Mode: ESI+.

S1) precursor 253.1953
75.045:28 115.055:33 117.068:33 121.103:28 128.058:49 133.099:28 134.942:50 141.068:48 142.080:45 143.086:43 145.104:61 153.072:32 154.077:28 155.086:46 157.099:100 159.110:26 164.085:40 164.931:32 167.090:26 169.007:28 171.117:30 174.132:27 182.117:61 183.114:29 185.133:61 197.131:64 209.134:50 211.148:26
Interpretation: Ion formula probably C19H25+. Much of the strong signal is not assigned to this ion. It comes off at 5.0 min.

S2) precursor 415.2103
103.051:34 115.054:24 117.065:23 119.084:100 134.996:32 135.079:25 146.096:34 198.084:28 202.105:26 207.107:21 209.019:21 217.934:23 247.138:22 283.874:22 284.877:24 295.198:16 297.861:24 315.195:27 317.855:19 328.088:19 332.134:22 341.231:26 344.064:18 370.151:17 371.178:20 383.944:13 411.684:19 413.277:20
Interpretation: Ion formula probably C24H31O6+. This scan alone may not settle the call. Much of the strong signal is not assigned to this ion. It comes off at 5.2 min.

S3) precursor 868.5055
158.968:2 161.023:2 169.100:3 205.954:2 314.747:2 321.142:3 344.663:2 398.863:2 436.836:2 439.937:3 460.895:2 513.235:2 528.337:2 529.208:2 536.069:2 536.728:2 536.977:2 537.252:2 537.394:100 537.516:3 537.762:3 538.396:36 538.474:3 539.386:12[C31H55O7+] 540.388:2 540.433:2 550.842:2 612.331:2
Interpretation: Ion formula probably C45H74NO15+. This scan alone may not settle the call. It comes off at 5.6 min.

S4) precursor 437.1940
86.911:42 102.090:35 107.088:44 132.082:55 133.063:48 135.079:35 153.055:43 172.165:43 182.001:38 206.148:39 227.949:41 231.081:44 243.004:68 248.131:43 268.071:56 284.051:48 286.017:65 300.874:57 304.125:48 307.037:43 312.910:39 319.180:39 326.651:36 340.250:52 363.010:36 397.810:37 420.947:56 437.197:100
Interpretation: Ion formula probably C24H30NaO6+. This ion alone may not settle the call. Much of the strong signal is not assigned to this ion. It comes off at 5.6 min.

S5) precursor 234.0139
90.032:6[C6H4N+] 101.866:5 114.031:5 140.046:5 147.847:6 151.961:5 154.063:16[C11H8N+] 164.012:6 164.052:10 166.064:31[C12H8N+] 167.071:60 168.073:11 171.023:13 174.011:5[C10H5ClN+] 178.942:5 180.923:5 188.027:5[C11H7ClN+] 190.025:5 193.822:6 197.023:13 198.037:63[C12H8NS+] 198.059:5 199.044:100 200.040:14 201.035:14 203.035:6 232.003:8 234.013:13[C12H9ClNS+ (precursor)]
Interpretation: Ion C12H9ClNS+, likely [M+H]+ of C12H8ClNS; structure open. Class: Benzothiazines. It comes off at 5.9 min.
Structure candidates for C12H8ClNS [M+H]+, most likely first: 0.49 2-chloro-10H-phenothiazine, Clc1ccc2c(c1)Nc1ccccc1S2; 0.14 3-Chloro-10H-phenothiazine, Clc1ccc2c(c1)Sc1ccccc1N2; 0.37 other

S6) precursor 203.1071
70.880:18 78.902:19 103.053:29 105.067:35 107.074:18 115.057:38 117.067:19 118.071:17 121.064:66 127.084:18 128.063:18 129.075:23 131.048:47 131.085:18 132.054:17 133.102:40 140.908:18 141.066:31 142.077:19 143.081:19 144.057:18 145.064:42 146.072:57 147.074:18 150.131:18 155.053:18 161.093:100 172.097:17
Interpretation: Ion formula probably C13H15O2+. Much of the strong signal is not assigned to this ion. It comes off at 6.0 min.

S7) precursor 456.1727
84.972:9 103.056:12[C8H7+] 129.067:12 131.085:82[C10H11+] 132.088:11 133.064:14[C9H9O+] 134.066:14 251.046:14 263.050:10 264.057:30[C17H11ClN+] 265.062:11 266.072:31[C17H13ClN+] 267.078:19[C20H11O+] 268.071:11 278.076:13 279.081:16[C21H11O+] 292.051:25[C18H11ClNO+] 292.091:14[C19H15ClN+] 294.053:17 297.058:13 307.069:13 308.081:22[C19H15ClNO+] 310.078:14 420.150:15[C29H23ClN+] 438.158:100[C29H25ClNO+] 439.163:34 440.161:46 441.158:17
Interpretation: Ion formula probably C29H27ClNO2+. It comes off at 6.5 min.

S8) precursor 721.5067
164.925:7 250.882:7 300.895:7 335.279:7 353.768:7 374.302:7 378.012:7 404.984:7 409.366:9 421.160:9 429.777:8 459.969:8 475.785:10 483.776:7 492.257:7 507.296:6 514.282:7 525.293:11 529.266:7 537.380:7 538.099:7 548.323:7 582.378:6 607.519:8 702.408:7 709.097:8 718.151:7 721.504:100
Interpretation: Ion formula probably C44H70N2O4P+. This ion alone may not settle the call. It comes off at 6.8 min.

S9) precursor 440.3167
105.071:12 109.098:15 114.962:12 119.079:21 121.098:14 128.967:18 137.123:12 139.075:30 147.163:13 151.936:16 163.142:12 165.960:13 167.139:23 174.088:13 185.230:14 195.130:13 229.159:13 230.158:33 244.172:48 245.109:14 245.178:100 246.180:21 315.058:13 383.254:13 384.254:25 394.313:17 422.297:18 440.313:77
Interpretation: Ion formula probably C28H42NO3+. Much of the strong signal is not assigned to this ion. It comes off at 7.3 min.

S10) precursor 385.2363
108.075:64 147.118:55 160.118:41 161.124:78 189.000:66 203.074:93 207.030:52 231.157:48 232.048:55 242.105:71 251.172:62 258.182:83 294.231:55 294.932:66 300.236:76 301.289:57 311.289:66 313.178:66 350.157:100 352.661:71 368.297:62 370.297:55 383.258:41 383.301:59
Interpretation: Ion formula probably C22H34NaO4+. This ion alone may not settle the call. Much of the strong signal is not assigned to this ion. It comes off at 7.5 min.

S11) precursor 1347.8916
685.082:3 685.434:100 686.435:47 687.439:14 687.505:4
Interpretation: Composition C84H126NaO8P2+; not identified further. This ion alone may not settle the call. Much of the strong signal is not assigned to this ion. It comes off at 8.0 min.

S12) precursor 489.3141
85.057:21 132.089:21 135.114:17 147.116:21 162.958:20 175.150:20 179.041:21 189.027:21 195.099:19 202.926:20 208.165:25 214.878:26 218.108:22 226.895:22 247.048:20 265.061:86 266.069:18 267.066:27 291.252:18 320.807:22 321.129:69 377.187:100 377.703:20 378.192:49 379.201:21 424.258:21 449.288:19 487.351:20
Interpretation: Composition C29H46O4P+; not identified further. This scan alone may not settle the call. Much of the strong signal is not assigned to this ion. It comes off at 8.1 min.

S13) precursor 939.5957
107.978:9 158.097:7 190.116:7 219.175:11[C15H23O+] 220.180:11 272.166:7 272.212:9 273.175:12 274.176:25 274.217:11 275.153:15 276.227:7 276.268:13 277.178:15 278.147:10 278.243:14 279.156:9 280.071:7 528.288:7 571.222:7[C32H36NaO8+] 613.889:8 633.453:9 661.398:11 685.424:7 687.469:9[C46H64NaO3+] 817.522:8 937.584:19 939.589:100
Interpretation: Tentatively CC(C)(C)c1cc(CCC(=O)OCC(CO)(COC(=O)CCc2cc(C(C)(C)C)c(O)c(C(C)(C)C)c2)COC(=O)CCc2cc(C(C)(C)C)c(O)c(C(C)(C)C)c2)cc(C(C)(C)C)c1O (C56H84O10, [M+Na]+). This ion alone may not settle the call. It comes off at 8.3 min.

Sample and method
Acquired on: maXis
Study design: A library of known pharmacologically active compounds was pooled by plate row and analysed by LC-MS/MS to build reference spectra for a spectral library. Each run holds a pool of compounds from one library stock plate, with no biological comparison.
Preparation in this study: Stock compounds (10 mM DMSO) pooled per row into methanol, diluted to 10 µM; Kinetex C18 column, 7 min water-acetonitrile gradient with 0.1% formic acid; Bruker maXis qTOF, positive ESI, data-dependent MS/MS.
Extract: methanol
Run type: standard
Dose: 10 µM
Data set: NIH Pharmacologically Active Library
